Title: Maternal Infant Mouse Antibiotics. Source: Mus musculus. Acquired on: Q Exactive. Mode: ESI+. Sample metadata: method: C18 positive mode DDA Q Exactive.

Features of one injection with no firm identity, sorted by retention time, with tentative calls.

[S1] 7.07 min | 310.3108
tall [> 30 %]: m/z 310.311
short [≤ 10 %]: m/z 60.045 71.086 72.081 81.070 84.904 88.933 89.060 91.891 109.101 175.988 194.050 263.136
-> Peaks explained: 109.101 C8H13+, 72.081 C4H10N+, 60.045 C2H6NO+. The ion is C20H40NO+.
Structure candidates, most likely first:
- NAE 18:0, CCCCCCCCCCCCCCCCCC(=O)NCCO as [M+H-H2O]+, p=0.23
- 1-Hexadecanoylpyrrolidine, CCCCCCCCCCCCCCCC(=O)N1CCCC1 as [M+H]+, p=0.13
- not listed, p=0.64

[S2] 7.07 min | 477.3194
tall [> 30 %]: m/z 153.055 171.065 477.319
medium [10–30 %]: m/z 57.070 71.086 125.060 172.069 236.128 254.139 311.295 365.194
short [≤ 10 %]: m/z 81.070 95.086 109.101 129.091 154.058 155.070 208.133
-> Fragment formulas: 171.065 C8H11O4+, 153.055 C8H9O3+, 71.086 C5H11+, 57.070 C4H9+. Tentative composition C26H46NaO6+.

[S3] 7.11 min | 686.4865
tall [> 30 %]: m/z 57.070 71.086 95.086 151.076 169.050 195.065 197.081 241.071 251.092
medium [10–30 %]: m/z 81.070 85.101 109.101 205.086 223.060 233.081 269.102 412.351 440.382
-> Tentative composition C37H68NO10+. A better scan would help confirm this.

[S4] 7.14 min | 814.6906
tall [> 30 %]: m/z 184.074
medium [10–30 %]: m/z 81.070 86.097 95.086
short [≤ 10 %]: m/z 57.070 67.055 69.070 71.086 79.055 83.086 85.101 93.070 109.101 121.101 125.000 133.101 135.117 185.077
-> By mass alone: 95.086 C7H11+, 86.097 C5H12N+, 81.070 C6H9+. No formula scored well. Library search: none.

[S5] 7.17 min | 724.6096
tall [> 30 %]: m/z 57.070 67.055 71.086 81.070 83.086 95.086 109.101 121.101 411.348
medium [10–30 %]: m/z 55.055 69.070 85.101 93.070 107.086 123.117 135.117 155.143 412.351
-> Fragments: 411.348 C25H47O4+, 109.101 C8H13+, 95.086 C7H11+, 81.070 C6H9+, 71.086 C5H11+, 57.070 C4H9+. Tentative composition C43H82NO7+.

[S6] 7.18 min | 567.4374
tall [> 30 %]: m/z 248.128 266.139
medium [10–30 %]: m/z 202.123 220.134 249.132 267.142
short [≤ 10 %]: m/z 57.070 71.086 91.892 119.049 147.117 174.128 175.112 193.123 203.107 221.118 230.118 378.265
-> Tentative composition C32H59N2O6+.

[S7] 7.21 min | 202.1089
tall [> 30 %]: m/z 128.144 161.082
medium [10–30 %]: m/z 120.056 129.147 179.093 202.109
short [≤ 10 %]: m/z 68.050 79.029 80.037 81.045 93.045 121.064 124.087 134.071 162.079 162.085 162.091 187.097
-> Assigned ions: 161.082 C8H9N4+, 124.087 C6H10N3+, 120.056 C6H6N3+, 93.045 C5H5N2+. The ion is C10H12N5+.

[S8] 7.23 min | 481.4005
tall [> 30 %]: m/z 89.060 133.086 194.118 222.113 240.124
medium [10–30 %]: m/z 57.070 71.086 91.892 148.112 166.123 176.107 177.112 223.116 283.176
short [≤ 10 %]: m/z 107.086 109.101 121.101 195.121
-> Peaks explained: 222.113 C12H16NO3+, 194.118 C11H16NO2+. C28H53N2O4+; most likely C28H49NO4 as [M+NH4]+. No structure assigned.

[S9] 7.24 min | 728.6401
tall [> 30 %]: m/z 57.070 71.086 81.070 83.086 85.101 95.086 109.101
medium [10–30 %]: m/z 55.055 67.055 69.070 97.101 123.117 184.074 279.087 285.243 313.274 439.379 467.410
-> Tentative composition C43H86NO7+. Another ion of the same compound would help confirm this.

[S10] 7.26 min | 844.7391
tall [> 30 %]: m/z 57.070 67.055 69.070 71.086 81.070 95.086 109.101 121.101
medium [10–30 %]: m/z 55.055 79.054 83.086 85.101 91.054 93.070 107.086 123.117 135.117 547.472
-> Peaks explained: 95.086 C7H11+, 81.070 C6H9+, 67.055 C5H7+. C53H98NO6+; most likely C53H94O6 as [M+NH4]+. No structure assigned.

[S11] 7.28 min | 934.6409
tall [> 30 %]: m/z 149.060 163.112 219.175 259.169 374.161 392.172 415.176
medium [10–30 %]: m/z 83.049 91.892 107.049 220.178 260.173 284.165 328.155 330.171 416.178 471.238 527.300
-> Tentative composition C56H88NO10+. A better scan would help confirm this.

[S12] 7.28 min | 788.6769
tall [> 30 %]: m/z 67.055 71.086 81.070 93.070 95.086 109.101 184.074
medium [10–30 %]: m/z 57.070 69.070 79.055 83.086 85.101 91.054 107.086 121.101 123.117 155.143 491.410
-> By mass alone: 95.086 C7H11+, 81.070 C6H9+, 67.055 C5H7+. No formula scored well. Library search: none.

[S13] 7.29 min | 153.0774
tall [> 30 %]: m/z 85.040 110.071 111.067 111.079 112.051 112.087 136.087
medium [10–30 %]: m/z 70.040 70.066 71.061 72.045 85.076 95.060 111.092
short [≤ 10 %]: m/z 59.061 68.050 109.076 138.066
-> Losses from the precursor: C2H2O to 111.067, HNCO to 110.071. Peaks explained: 112.051 C4H6N3O+, 111.067 C4H7N4+, 110.071 C5H8N3+, 85.040 C3H5N2O+. Tentative composition C6H9N4O+.

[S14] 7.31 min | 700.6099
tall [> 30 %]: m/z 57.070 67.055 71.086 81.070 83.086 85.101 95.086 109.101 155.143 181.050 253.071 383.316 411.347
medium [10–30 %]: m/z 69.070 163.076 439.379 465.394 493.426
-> Peaks explained: 411.347 C25H47O4+, 181.050 C9H9O4+, 95.086 C7H11+, 81.070 C6H9+, 71.086 C5H11+, 57.070 C4H9+. Tentative composition C41H82NO7+.

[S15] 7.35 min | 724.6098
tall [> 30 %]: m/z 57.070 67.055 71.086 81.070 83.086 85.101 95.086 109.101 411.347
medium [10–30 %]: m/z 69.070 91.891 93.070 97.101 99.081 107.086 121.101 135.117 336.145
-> Peaks explained: 411.347 C25H47O4+, 95.086 C7H11+, 81.070 C6H9+, 57.070 C4H9+. Tentative composition C43H82NO7+.

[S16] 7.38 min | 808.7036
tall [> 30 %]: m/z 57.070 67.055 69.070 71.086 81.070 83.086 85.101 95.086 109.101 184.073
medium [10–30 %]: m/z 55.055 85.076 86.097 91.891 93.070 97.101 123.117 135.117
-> By mass alone: 95.086 C7H11+, 81.070 C6H9+, 67.055 C5H7+. No formula scored well. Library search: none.

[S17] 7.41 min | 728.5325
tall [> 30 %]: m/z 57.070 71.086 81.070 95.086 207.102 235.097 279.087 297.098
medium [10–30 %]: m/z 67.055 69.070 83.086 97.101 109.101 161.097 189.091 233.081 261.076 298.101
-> By mass alone: 95.086 C7H11+, 81.070 C6H9+, 71.086 C5H11+. No formula scored well. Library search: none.

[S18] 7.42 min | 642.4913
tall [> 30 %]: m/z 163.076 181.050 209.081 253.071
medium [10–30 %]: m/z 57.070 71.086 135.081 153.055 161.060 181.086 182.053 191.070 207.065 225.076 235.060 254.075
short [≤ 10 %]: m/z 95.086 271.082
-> By mass alone: 153.055 C8H9O3+, 135.081 C9H11O+, 71.086 C5H11+. No formula scored well. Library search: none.

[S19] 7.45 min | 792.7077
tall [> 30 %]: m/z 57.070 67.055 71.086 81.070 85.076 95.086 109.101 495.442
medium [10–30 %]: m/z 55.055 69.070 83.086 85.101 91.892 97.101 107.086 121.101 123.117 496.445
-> Fragments: 95.086 C7H11+, 81.070 C6H9+. Tentative composition C49H94NO6+. Likely class: Glycerolipids.

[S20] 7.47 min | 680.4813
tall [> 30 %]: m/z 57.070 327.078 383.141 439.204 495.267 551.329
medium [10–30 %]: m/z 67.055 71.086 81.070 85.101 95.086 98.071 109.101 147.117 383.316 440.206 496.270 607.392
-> Tentatively Tris(2,4-di-tert-butylphenyl)phosphate, CC(C)(C)c1ccc(OP(=O)(Oc2ccc(C(C)(C)C)cc2C(C)(C)C)Oc2ccc(C(C)(C)C)cc2C(C)(C)C)c(C(C)(C)C)c1 (C42H63O4P, [M+NH4]+). Likely class: Organic phosphoric acids and derivatives.
Structure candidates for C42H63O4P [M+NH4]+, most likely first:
- Tris(2,4-di-tert-butylphenyl)phosphate, CC(C)(C)c1ccc(OP(=O)(Oc2ccc(C(C)(C)C)cc2C(C)(C)C)Oc2ccc(C(C)(C)C)cc2C(C)(C)C)c(C(C)(C)C)c1, p=0.59
- tris(3,5-ditert-butylphenyl) phosphate, CC(C)(C)c1cc(OP(=O)(Oc2cc(C(C)(C)C)cc(C(C)(C)C)c2)Oc2cc(C(C)(C)C)cc(C(C)(C)C)c2)cc(C(C)(C)C)c1, p=0.06
- not listed, p=0.35

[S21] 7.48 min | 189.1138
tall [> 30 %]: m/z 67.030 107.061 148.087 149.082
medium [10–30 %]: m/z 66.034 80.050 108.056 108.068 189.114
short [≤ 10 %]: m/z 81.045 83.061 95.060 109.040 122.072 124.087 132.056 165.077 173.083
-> The ion is C10H13N4+. A better scan would help confirm this.

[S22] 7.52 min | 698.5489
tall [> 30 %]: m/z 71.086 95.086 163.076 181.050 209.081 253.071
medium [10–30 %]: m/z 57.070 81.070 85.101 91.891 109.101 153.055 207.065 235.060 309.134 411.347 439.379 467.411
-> Tentative formulas, best first: C40H77NO6P+, score 0.60. Assuming C40H77NO6P+: peaks explained: 163.076 C10H11O2+, 95.086 C7H11+. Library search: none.

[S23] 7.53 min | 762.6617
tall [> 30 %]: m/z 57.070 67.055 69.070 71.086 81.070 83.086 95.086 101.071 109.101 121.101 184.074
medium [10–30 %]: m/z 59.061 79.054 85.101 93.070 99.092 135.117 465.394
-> By mass alone: 95.086 C7H11+, 81.070 C6H9+, 57.070 C4H9+. No formula scored well. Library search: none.

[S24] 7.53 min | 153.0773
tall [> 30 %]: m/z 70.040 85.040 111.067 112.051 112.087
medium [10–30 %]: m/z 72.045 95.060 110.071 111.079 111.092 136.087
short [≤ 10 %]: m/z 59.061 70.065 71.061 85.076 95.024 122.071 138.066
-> Losses from the precursor: C2H2O to 111.067, HNCO to 110.071. Main product ions: 112.051 C4H6N3O+, 111.067 C4H7N4+, 85.040 C3H5N2O+. Tentative composition C6H9N4O+.

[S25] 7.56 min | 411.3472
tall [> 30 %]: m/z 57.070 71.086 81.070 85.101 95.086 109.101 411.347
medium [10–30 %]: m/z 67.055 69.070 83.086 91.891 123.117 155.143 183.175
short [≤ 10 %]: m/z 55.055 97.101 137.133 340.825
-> Assigned ions: 95.086 C7H11+, 57.070 C4H9+. Tentative composition C25H47O4+.
